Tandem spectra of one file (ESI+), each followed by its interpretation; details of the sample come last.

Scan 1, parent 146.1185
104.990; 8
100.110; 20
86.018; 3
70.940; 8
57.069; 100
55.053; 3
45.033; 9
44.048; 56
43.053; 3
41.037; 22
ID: Composition C7H16NO2+; not identified further. A better scan would help confirm this. Elutes at 1.6 min.
Annotated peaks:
44.048 C2H6N+ (loss of C5H10O2)
45.033 C2H5O+ (loss of C5H11NO)
57.069 C4H9+ (loss of C3H7NO2)

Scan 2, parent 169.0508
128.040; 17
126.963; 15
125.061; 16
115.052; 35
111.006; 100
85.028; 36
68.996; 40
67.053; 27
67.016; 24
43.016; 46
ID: C8H9O4+; most likely C8H8O4 as [M+H]+. No structure assigned. Elutes at 2.0 min.
Possible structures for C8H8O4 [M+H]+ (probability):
2-(4-hydroxy-6-oxopyran-2-yl)propanal, CC(C=O)c1cc(O)cc(=O)o1 0.14
4,8-dimethyl-1,5-dioxocine-2,6-dione, CC1=CC(=O)OC(C)=CC(=O)O1 0.11
none of these 0.75
Annotated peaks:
67.053 C5H7+ (loss of C3H2O4)
68.996 C3HO2+ (loss of C5H8O2)
85.028 C4H5O2+ (loss of C4H4O2)
111.006 C5H3O3+ (loss of C3H6O)

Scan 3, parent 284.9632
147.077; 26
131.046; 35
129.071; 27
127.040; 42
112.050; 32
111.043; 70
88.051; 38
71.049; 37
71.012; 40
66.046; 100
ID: Tentative composition C6H13Cl3O4P+. Elutes at 2.0 min.

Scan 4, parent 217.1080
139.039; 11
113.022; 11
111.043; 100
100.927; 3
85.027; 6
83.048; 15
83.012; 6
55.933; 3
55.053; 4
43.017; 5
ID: Tentative composition C10H17O5+. Elutes at 2.3 min.
Annotated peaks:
43.017 C2H3O+ (loss of C8H14O4)
83.012 C4H3O2+ (loss of C6H14O3)
83.048 C5H7O+ (loss of C5H10O4)
85.027 C4H5O2+ (loss of C6H12O3)
111.043 C6H7O2+ (loss of C4H10O3)
113.022 C5H5O3+ (loss of C5H12O2)
139.039 C7H7O3+ (loss of C3H10O2)

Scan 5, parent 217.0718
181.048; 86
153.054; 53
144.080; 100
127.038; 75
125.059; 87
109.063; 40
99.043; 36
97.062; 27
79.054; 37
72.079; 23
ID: Tentative composition C9H13O6+. Elutes at 2.5 min.
Annotated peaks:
79.054 C6H7+ (loss of C3H6O6)
99.043 C5H7O2+ (loss of C4H6O4)
109.063 C7H9O+ (loss of C2H4O5)
125.059 C7H9O2+ (loss of C2H4O4)
127.038 C6H7O3+ (loss of C3H6O3)
153.054 C8H9O3+ (loss of CH2O2 + H2O)
181.048 C9H9O4+ (loss of 2 H2O)

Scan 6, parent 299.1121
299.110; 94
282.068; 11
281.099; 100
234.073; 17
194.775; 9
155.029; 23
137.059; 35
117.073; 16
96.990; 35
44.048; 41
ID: Losses from the precursor: H2O to 281.099. Small ions: 44.048 C2H6N+. Formula: undetermined. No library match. Elutes at 2.6 min.

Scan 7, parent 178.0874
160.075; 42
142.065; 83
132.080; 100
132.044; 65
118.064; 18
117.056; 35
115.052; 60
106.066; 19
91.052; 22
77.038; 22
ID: C10H12NO2+; most likely C10H11NO2 as [M+H]+. No structure assigned. A better scan would help confirm this. Elutes at 2.7 min.
Possible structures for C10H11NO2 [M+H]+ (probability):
3-(2-hydroxyethyl)-1,3-dihydroindol-2-one, O=C1Nc2ccccc2C1CCO 0.08
3-hydroxy-1,3,4,5-tetrahydro-1-benzazepin-2-one, O=C1Nc2ccccc2CCC1O 0.07
3a-Hydroxyfuroindoline, OC12CCOC1Nc1ccccc12 0.04
CC1c2ccccc2NC(=O)C1O (in silico) 0.03
none of these 0.78
Annotated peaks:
77.038 C6H5+ (loss of C4H7NO2)
117.056 C8H7N+•
118.064 C8H8N+ (loss of C2H4O2)
132.044 C8H6NO+ (loss of C2H6O)
132.080 C9H10N+ (loss of CH2O2)
142.065 C10H8N+ (loss of 2 H2O)
160.075 C10H10NO+ (loss of H2O)

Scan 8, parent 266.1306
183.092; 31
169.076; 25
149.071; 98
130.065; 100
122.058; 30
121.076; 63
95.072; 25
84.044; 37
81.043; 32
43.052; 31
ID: Tentative composition C16H16N3O+. Elutes at 2.7 min.
Annotated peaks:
81.043 C4H5N2+ (loss of C12H11NO)
84.044 C4H6NO+ (loss of C12H10N2)
121.076 C7H9N2+ (loss of C9H7NO)
149.071 C8H9N2O+ (loss of C8H7N)

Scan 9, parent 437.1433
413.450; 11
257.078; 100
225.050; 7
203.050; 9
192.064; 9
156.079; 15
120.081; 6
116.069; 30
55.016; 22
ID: Small ions: 156.079 C11H10N+, 116.069 C5H10NO2+. Formula: undetermined. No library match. Elutes at 2.8 min.

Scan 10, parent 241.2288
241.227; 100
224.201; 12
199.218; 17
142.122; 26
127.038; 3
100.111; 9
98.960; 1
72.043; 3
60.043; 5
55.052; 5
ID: Tentative composition C14H29N2O+. A better scan would help confirm this. Elutes at 2.9 min.

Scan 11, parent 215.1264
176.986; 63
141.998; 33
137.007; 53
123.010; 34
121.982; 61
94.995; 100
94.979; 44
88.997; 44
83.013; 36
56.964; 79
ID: Small ions: 83.013 C4H3O2+. Formula: undetermined. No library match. Elutes at 2.9 min.

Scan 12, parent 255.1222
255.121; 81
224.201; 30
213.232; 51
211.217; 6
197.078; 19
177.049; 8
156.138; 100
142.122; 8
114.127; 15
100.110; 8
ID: Formula: undetermined. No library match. Elutes at 3.0 min.

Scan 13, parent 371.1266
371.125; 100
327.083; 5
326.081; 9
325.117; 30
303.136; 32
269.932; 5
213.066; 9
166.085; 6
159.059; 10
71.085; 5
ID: Losses from the precursor: CH2O2 to 325.117. Small ions: 71.085 C5H11+. Formula: undetermined. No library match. Elutes at 3.3 min.

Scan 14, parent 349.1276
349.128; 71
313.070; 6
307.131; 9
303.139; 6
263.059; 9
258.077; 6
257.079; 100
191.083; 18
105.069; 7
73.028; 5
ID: Small ions: 105.069 C8H9+, 73.028 C3H5O2+. Formula: undetermined. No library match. Elutes at 3.3 min.

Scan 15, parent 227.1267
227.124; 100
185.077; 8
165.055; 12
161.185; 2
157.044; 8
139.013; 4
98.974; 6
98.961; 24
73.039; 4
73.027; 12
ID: Losses from the precursor: C3H6 to 185.077. Formula: undetermined. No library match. Elutes at 3.3 min.

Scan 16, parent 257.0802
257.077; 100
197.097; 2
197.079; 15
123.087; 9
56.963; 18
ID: Composition C13H14NaO4+; not identified further. Another ion of the same compound would help confirm this. Elutes at 3.6 min.

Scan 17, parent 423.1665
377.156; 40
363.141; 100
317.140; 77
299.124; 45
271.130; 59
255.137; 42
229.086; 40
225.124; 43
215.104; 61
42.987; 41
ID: Tentative composition C21H27O9+. Elutes at 3.9 min.
Annotated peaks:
215.104 C14H15O2+
255.137 C17H19O2+ (loss of C4H8O7)
271.130 C17H19O3+ (loss of C4H8O6)
363.141 C19H23O7+ (loss of C2H4O2)
377.156 C20H25O7+ (loss of CH2O2)

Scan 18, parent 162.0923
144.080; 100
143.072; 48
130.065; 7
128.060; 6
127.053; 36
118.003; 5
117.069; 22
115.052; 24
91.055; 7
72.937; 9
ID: [M+H]+ of C10H11NO, probably Indole-3-ethanol, OCCc1c[nH]c2ccccc12. Likely class: Indoles and derivatives. Elutes at 3.9 min.
Possible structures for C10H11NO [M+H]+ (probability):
Indole-3-ethanol, OCCc1c[nH]c2ccccc12 0.74
none of these 0.26
Annotated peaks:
91.055 C7H7+ (loss of C3H5NO)
117.069 C9H9+ (loss of CH3NO)
127.053 C10H7+ (loss of H2O + NH3)
143.072 C10H9N+•
144.080 C10H10N+ (loss of H2O)

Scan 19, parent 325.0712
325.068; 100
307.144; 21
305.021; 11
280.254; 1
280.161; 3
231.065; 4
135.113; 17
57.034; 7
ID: Tentative composition C16H14NaO6+. Another ion of the same compound would help confirm this. Elutes at 4.0 min.

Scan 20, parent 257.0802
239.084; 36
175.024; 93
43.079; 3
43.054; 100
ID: Tentative composition C13H14NaO4+. Another ion of the same compound would help confirm this. Some main peaks are unassigned, so the spectrum may be mixed. Elutes at 4.2 min.

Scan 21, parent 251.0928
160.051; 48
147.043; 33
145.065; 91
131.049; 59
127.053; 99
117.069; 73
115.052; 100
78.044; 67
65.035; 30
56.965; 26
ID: Tentative composition C13H15O5+. Elutes at 4.3 min.
Annotated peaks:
115.052 C9H7+ (loss of C4H8O5)
117.069 C9H9+ (loss of C4H6O5)
127.053 C10H7+ (loss of C3H8O5)
131.049 C9H7O+ (loss of C4H8O4)
147.043 C9H7O2+ (loss of C4H8O3)
160.051 C10H8O2+•

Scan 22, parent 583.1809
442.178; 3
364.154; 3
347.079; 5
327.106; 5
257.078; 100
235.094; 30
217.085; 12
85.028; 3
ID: Tentative composition C28H32NaO12+. Elutes at 4.6 min.
Annotated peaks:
217.085 C13H13O3+
235.094 C13H15O4+
327.106 C15H19O8+

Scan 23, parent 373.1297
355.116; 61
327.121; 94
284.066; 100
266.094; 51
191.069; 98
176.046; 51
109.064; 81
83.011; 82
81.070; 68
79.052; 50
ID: Tentative composition C20H21O7+. Elutes at 5.5 min.
Annotated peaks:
81.070 C6H9+
109.064 C7H9O+
176.046 C10H8O3+•
191.069 C11H11O3+ (loss of C9H10O4)
284.066 C16H12O5+•
327.121 C19H19O5+ (loss of CH2O2)
355.116 C20H19O6+ (loss of H2O)

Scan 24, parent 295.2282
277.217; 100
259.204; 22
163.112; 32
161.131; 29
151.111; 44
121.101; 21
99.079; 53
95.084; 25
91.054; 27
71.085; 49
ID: Composition C18H31O3+; not identified further. Elutes at 5.7 min.
Annotated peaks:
71.085 C5H11+
91.054 C7H7+
95.084 C7H11+
121.101 C9H13+ (loss of C9H18O3)
151.111 C10H15O+ (loss of C8H16O2)
161.131 C12H17+ (loss of C6H14O3)
259.204 C18H27O+ (loss of 2 H2O)

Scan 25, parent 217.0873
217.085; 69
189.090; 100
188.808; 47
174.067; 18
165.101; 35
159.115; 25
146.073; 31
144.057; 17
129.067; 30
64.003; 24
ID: Tentative composition C13H13O3+. Elutes at 5.8 min.

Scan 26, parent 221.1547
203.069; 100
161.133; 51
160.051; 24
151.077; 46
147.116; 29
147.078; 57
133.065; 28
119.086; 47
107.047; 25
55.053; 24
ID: Tentative composition C14H21O2+. Elutes at 5.9 min.

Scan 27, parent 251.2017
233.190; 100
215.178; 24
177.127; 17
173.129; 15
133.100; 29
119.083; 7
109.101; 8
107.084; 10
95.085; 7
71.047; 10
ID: C16H27O2+; most likely C16H26O2 as [M+H]+. No structure assigned. Elutes at 6.1 min.
Annotated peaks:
95.085 C7H11+ (loss of C9H16O2)
109.101 C8H13+ (loss of C8H14O2)
133.100 C10H13+ (loss of C6H14O2)
177.127 C12H17O+ (loss of C4H10O)
215.178 C16H23+ (loss of 2 H2O)
233.190 C16H25O+ (loss of H2O)

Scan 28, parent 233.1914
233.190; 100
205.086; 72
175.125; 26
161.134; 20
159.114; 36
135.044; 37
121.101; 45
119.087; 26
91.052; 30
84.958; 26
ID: Tentative composition C16H25O+. A better scan would help confirm this. Some main peaks are unassigned, so the spectrum may be mixed. Elutes at 6.1 min.

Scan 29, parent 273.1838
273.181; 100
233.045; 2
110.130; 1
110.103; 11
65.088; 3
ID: Composition C16H26NaO2+; not identified further. Another ion of the same compound would help confirm this. Elutes at 6.1 min.

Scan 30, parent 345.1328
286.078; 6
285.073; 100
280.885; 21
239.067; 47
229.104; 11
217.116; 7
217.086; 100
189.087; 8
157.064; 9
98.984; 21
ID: Tentative composition C17H22NaO6+. Elutes at 6.3 min.
Annotated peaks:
157.064 C11H9O+ (loss of C6H13NaO5)
189.087 C10H14NaO2+ (loss of C7H8O4)
229.104 C9H18NaO5+ (loss of C8H4O)
239.067 C13H12NaO3+ (loss of C4H10O3)
285.073 C14H14NaO5+ (loss of C3H8O)

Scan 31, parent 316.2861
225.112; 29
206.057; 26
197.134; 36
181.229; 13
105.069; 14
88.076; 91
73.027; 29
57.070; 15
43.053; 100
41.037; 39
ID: C18H38NO3+; most likely C18H37NO3 as [M+H]+. No structure assigned. Elutes at 6.4 min.
Annotated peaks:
43.053 C3H7+
57.070 C4H9+
73.027 C3H5O2+
88.076 C4H10NO+
105.069 C8H9+

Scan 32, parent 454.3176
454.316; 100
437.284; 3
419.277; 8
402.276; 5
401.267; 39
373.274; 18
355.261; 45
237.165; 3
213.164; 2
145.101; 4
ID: Losses from the precursor: H2O + NH3 to 419.277. Small ions: 145.101 C11H13+. Formula: undetermined. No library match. Elutes at 6.4 min.

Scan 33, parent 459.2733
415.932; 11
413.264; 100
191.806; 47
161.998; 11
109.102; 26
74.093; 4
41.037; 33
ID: Tentative composition C25H40NaO6+. Elutes at 6.5 min.

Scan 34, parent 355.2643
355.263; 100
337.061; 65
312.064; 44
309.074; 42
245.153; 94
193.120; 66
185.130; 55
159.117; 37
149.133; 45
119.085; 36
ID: Composition C24H35O2+; not identified further. Elutes at 6.5 min.

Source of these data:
Source: Aspergillus parvulus
MS platform: 6545 Q-TOF LC/MS
Medium: malt extract autolysate agar
Strain: IBT 22039
Setting: agar plate screening
Dataset: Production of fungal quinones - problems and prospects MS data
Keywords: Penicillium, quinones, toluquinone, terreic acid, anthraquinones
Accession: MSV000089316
